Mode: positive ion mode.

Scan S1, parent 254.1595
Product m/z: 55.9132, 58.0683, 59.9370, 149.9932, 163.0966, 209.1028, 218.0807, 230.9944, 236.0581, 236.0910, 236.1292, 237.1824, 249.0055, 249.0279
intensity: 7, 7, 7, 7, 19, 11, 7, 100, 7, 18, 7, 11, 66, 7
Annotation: Ion formula C10H24NO6+; adduct and structure open. This scan alone may not settle the call. Observed at 100 s.

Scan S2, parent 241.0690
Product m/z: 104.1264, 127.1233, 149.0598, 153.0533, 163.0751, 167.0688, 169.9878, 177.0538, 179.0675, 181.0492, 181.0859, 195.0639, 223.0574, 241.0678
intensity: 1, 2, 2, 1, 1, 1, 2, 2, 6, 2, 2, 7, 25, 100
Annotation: Precursor loses H2O to 223.0574, CH2O2 to 195.0639. Formula: undetermined. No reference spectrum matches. Observed at 103 s.

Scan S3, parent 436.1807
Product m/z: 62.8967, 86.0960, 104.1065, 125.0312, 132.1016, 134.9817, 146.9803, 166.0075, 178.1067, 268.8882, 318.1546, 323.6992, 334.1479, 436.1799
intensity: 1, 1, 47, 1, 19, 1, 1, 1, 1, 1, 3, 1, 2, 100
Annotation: Candidate ion formulas, none certain: C18H30NO11+ 0.73. Under C18H30NO11+: fragment formulas: 334.1479 C14H24NO8+, 318.1546 C14H24NO7+. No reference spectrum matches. Observed at 107 s.

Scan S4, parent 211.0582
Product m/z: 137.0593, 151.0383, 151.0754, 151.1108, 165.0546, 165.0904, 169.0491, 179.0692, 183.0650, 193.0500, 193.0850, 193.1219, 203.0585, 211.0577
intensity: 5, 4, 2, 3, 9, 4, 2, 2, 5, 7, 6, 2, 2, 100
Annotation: By mass alone: 169.0491 C8H9O4+, 151.0754 C9H11O2+, 137.0593 C8H9O2+. Formula: undetermined. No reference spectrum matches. Observed at 107 s.

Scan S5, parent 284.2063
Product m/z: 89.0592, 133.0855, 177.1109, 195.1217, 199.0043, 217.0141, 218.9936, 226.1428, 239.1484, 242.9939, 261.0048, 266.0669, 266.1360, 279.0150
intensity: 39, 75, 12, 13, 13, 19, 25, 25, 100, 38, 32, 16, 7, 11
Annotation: Likely formula C12H26O6 ([M+NH4]+, ion C12H30NO6+). Class: Organooxygen compounds. This scan alone may not settle the call. Observed at 107 s.
Annotated peaks: 239.1484: C10H23O6+ loss of C2H7N; 195.1217: C8H19O5+ loss of C4H11NO; 133.0855: C6H13O3+; 89.0592: C4H9O2+
Chance of each structure for C12H26O6 [M+NH4]+: 3,6,9,12,15-Pentaoxaheptadecan-1-ol, CCOCCOCCOCCOCCOCCO: 49%; not listed: 51%

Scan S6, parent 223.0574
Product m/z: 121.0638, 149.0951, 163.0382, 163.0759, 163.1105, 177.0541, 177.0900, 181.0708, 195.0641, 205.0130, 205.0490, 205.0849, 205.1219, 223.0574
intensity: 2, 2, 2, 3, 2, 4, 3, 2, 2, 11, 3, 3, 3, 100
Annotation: Ion formula C9H12NaO5+; adduct and structure open. Another ion of the same compound would help confirm this. Observed at 116 s.

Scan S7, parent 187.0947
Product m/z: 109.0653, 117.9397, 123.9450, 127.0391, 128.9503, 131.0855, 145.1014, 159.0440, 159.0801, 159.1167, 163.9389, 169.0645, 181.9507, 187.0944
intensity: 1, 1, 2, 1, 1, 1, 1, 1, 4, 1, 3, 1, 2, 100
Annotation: Formula: undetermined. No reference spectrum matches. Observed at 122 s.

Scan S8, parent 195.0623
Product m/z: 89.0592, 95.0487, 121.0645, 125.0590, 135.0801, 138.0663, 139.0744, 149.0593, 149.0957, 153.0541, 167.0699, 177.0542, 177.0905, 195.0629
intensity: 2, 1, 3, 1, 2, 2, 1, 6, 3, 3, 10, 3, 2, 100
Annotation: Best ion formula, uncertain: C8H12NaO4+. The call may need more than this one scan. Observed at 125 s.

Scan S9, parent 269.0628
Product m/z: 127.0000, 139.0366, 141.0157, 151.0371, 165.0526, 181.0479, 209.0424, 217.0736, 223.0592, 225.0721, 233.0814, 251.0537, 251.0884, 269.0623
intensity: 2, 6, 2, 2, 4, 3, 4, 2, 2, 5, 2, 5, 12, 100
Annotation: Likely formula C10H14O7 ([M+Na]+, ion C10H14NaO7+). Observed at 125 s.

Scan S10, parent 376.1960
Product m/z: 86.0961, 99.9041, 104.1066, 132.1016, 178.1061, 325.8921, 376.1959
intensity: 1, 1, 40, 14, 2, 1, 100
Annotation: By mass alone: 132.1016 C6H14NO2+, 104.1066 C5H14NO+. Candidate ion formulas, none certain: C17H30NO8+ 0.69. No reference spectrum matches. Observed at 127 s.

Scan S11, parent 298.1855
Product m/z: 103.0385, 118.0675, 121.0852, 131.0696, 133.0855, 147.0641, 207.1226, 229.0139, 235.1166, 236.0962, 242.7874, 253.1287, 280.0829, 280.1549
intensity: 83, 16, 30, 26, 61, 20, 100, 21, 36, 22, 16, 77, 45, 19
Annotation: Likely formula C12H24O7 ([M+NH4]+, ion C12H28NO7+). This scan alone may not settle the call. Observed at 130 s.
Annotated peaks: 235.1166: C10H19O6+ loss of C2H9NO; 207.1226: C9H19O5+ loss of C3H9NO2; 147.0641: C6H11O4+; 133.0855: C6H13O3+; 131.0696: C6H11O3+; 121.0852: C5H13O3+; 103.0385: C4H7O3+
Chance of each structure for C12H24O7 [M+NH4]+: CCOC(=O)COCCOCCOCCOCCO: 21%; not listed: 79%

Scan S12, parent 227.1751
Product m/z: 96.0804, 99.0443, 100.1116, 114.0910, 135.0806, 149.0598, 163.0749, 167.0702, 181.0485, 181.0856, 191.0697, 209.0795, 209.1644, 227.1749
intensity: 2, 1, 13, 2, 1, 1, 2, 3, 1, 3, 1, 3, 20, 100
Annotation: Likely formula C12H22N2O2 ([M+H]+, ion C12H23N2O2+). Observed at 134 s.
Annotated peaks: 227.1749: precursor; 209.1644: C12H21N2O+ loss of H2O; 114.0910: C6H12NO+; 100.1116: C6H14N+; 96.0804: C6H10N+
Chance of each structure for C12H22N2O2 [M+H]+: 1,8-diazacyclotetradeca-7,14-diene-7,14-diol, OC1=NCCCCCC(O)=NCCCCC1: 24%; 1,8-diazacyclotetradecane-2,7-dione, O=C1CCCCC(=O)NCCCCCCN1: 11%; 6-(3,4,5,6-tetrahydro-2H-azepin-7-ylamino)hexanoic acid, O=C(O)CCCCCNC1=NCCCCC1: 6%; not listed: 59%

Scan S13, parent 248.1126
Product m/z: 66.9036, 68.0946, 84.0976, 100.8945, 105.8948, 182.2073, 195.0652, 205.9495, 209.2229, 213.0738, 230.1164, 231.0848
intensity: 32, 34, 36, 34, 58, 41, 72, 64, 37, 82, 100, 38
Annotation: Best ion formula, uncertain: C10H18NO6+. Observed at 134 s.

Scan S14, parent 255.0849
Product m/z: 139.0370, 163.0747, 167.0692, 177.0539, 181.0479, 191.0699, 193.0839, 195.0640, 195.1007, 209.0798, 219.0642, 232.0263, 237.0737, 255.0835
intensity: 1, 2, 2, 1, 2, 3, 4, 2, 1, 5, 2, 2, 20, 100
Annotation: Best ion formula, uncertain: C10H16NaO6+. Observed at 141 s.

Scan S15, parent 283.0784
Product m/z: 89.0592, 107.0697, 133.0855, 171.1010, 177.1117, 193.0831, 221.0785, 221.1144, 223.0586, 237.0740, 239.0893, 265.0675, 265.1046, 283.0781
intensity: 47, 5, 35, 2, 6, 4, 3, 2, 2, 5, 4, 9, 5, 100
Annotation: Likely formula C11H16O7 ([M+Na]+, ion C11H16NaO7+). Observed at 144 s.
Annotated peaks: 283.0781: precursor; 265.0675: C11H14NaO6+ loss of H2O; 223.0586: C11H11O5+ loss of H5NaO2; 221.0785: C10H14NaO4+ loss of CH2O3; 193.0831: C9H14NaO3+ loss of C2H2O4; 171.1010: C9H15O3+; 133.0855: C6H13O3+; 107.0697: C4H11O3+; 89.0592: C4H9O2+

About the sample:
Source given for the study: environmental samples
Mass spectrometer: LTQ Orbitrap Elite
Run details: material: sea spray aerosol on filter
Study: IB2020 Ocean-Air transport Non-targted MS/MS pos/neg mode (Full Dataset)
